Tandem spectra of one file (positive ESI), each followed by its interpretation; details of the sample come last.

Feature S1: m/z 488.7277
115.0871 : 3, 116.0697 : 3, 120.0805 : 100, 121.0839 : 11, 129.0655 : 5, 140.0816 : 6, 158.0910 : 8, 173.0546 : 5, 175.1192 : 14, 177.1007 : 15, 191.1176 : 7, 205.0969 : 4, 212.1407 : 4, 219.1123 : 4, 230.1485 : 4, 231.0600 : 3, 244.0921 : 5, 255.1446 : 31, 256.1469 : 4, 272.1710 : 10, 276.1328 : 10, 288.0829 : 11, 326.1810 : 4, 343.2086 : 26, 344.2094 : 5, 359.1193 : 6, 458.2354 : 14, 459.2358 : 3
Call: Fragments with one fitting formula: 173.0546 C6H9N2O4+. No formula scored well. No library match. tR 2.6 min.

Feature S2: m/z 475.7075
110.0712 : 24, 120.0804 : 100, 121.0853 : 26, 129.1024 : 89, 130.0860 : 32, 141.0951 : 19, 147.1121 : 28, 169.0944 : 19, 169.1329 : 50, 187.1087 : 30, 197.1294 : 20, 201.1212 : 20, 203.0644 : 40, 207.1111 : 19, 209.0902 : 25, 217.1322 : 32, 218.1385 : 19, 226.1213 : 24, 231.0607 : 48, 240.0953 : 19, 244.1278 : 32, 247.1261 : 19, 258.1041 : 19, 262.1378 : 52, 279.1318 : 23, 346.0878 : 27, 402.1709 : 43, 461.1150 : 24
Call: Fragments with one fitting formula: 147.1121 C6H15N2O2+. No formula scored well. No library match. tR 2.6 min.

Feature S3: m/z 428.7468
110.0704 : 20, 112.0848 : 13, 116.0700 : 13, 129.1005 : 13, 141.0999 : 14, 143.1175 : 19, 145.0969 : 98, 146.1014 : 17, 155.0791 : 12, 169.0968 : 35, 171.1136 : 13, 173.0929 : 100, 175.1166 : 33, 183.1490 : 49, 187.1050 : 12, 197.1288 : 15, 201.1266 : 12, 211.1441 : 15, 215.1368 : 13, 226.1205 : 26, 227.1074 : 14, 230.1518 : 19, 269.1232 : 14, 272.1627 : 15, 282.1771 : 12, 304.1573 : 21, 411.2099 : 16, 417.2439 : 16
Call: Fragments with one fitting formula: 116.0700 C5H10NO2+. No formula scored well. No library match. tR 2.7 min.

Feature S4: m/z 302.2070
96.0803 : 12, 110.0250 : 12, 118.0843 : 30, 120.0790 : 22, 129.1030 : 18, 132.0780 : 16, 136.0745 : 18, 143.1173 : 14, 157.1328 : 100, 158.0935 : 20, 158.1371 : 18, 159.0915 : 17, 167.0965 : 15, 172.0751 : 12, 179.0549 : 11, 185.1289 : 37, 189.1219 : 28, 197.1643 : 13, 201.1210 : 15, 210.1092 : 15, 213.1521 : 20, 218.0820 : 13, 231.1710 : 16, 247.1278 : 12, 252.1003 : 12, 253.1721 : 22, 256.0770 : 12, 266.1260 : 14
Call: Ion formula probably C14H28N3O4+. This scan alone may not settle the call. tR 2.7 min.

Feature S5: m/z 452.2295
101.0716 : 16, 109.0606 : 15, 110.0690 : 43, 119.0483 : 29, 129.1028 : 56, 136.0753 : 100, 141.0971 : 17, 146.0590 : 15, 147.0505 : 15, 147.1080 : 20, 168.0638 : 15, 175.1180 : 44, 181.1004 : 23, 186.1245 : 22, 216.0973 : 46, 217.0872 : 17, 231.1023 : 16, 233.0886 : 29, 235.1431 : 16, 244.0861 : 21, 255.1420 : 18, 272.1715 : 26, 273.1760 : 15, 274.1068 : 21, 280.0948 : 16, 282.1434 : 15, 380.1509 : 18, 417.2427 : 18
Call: Fragments with one fitting formula: 101.0716 C4H9N2O+. No formula scored well. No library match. tR 2.7 min.

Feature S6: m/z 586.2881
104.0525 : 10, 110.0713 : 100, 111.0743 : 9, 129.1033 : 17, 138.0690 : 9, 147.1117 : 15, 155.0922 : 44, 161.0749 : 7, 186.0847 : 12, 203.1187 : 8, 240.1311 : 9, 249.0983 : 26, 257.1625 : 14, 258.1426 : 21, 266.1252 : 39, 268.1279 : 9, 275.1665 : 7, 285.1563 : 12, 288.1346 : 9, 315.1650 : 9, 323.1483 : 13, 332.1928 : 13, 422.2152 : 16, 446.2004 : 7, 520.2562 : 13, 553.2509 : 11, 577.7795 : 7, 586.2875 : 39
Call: Fragments with one fitting formula: 147.1117 C6H15N2O2+. No formula scored well. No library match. tR 2.7 min.

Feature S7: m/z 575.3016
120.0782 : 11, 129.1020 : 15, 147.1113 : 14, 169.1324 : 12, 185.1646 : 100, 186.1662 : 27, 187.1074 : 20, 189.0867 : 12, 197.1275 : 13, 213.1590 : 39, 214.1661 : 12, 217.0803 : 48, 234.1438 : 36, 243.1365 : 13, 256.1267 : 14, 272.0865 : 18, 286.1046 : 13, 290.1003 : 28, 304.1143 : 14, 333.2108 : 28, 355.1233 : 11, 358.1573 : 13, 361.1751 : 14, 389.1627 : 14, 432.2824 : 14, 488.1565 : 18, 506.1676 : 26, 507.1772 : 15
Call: Fragments with one fitting formula: 147.1113 C6H15N2O2+. No formula scored well. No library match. tR 2.8 min.

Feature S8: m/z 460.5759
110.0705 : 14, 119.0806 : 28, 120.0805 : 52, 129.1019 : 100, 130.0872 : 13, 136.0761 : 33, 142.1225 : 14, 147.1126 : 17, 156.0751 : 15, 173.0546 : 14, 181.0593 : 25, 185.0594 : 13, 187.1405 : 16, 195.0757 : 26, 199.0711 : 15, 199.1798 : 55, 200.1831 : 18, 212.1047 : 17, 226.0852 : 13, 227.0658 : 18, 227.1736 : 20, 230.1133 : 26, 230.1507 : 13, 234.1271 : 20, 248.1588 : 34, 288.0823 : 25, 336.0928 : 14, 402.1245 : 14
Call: Fragments with one fitting formula: 173.0546 C6H9N2O4+, 136.0761 C8H10NO+, 130.0872 C6H12NO2+, 119.0806 C4H11N2O2+. Commonly read as 136.0761 (tyrosine immonium), though other structures fit. No formula scored well. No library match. tR 2.9 min.

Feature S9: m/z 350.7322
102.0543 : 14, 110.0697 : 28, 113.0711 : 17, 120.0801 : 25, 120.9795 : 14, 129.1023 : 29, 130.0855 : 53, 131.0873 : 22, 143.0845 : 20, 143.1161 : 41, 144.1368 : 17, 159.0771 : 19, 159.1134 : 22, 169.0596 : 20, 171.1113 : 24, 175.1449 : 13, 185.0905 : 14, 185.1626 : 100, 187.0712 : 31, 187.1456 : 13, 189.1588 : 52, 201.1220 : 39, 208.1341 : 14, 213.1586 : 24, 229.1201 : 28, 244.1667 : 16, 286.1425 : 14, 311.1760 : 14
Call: Fragments with one fitting formula: 113.0711 C5H9N2O+, 102.0543 C4H8NO2+. No formula scored well. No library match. tR 2.9 min.

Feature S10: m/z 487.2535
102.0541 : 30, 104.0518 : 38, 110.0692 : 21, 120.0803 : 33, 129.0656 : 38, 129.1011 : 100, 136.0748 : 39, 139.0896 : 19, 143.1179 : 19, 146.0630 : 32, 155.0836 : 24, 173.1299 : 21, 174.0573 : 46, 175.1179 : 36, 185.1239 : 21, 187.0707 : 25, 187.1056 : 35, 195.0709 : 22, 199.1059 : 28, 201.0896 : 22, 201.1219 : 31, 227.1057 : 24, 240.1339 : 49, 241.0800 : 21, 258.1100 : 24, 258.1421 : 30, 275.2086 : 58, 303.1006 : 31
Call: Fragments with one fitting formula: 102.0541 C4H8NO2+. No formula scored well. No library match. tR 2.9 min.

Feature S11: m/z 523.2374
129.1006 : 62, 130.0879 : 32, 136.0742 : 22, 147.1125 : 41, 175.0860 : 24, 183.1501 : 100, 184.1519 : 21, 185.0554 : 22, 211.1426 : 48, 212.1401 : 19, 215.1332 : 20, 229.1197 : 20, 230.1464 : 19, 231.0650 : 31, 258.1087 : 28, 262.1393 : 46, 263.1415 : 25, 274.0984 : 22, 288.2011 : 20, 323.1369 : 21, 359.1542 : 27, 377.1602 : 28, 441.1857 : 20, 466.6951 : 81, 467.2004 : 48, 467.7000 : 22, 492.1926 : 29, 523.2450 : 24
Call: Ion formula probably C24H35N4O9+. The call may need more than this one scan. Estimated probability 0.65. tR 2.9 min.
Peak formulas, by exact mass: 147.1125 C6H15N2O2+; 175.0860 C10H11N2O+; 183.1501 C10H19N2O+; 185.0554 C7H9N2O4+; 211.1426 C11H19N2O2+; 229.1197 C13H15N3O+•; 258.1087 C10H16N3O5+; 262.1393 C10H20N3O5+; 263.1415 C19H19O+; 359.1542 C14H23N4O7+; 441.1857 C20H29N2O9+ (C4H6N2 lost); 467.2004 C22H31N2O9+ (C2H4N2 lost); 523.2450 C24H35N4O9+ precursor

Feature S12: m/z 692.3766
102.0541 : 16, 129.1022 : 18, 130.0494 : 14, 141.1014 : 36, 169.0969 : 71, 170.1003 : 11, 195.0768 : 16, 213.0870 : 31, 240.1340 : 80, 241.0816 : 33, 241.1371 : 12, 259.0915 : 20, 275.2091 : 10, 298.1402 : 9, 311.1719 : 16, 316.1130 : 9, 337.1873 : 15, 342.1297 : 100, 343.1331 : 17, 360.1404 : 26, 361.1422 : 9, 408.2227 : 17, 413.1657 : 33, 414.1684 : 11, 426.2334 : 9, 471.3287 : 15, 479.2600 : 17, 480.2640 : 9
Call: Fragments with one fitting formula: 130.0494 C5H8NO3+, 102.0541 C4H8NO2+. No formula scored well. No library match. tR 3.0 min.

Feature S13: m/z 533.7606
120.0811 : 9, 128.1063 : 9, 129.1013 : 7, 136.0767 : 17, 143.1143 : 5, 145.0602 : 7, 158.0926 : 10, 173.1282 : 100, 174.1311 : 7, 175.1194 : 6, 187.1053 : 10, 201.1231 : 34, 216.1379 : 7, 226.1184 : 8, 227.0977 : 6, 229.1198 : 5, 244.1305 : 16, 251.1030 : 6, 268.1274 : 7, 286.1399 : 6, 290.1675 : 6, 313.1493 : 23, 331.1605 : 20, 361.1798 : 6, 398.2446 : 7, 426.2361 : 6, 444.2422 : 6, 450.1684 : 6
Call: Fragments with one fitting formula: 145.0602 C5H9N2O3+, 136.0767 C8H10NO+. Commonly read as 136.0767 (tyrosine immonium), though other structures fit. No formula scored well. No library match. tR 3.0 min.

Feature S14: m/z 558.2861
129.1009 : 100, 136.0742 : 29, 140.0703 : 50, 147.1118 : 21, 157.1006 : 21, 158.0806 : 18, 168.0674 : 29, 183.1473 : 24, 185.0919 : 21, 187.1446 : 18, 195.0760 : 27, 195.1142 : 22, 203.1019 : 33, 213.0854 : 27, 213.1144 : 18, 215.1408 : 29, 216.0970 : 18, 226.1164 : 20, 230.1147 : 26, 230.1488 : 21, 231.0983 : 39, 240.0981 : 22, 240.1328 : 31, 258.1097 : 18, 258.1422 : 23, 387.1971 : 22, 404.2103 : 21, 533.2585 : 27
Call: Fragments with one fitting formula: 157.1006 C12H13+, 147.1118 C6H15N2O2+. No formula scored well. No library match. tR 3.0 min.

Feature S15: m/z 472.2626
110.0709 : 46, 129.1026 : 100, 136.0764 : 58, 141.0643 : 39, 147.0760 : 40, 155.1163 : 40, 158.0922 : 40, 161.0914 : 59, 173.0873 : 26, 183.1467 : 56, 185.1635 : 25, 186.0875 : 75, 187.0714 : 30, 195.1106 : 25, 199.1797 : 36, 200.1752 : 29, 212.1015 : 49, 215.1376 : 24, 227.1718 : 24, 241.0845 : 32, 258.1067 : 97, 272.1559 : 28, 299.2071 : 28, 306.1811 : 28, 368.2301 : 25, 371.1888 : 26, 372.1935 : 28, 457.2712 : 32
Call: Fragments with one fitting formula: 161.0914 C6H13N2O3+, 136.0764 C8H10NO+. Commonly read as 136.0764 (tyrosine immonium), though other structures fit. No formula scored well. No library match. tR 3.0 min.

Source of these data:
Organism or sample type: Mus musculus
MS platform: maXis
Preparation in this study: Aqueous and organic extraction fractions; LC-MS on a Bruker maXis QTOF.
Extract: aqueous
Title: Mouse dataset
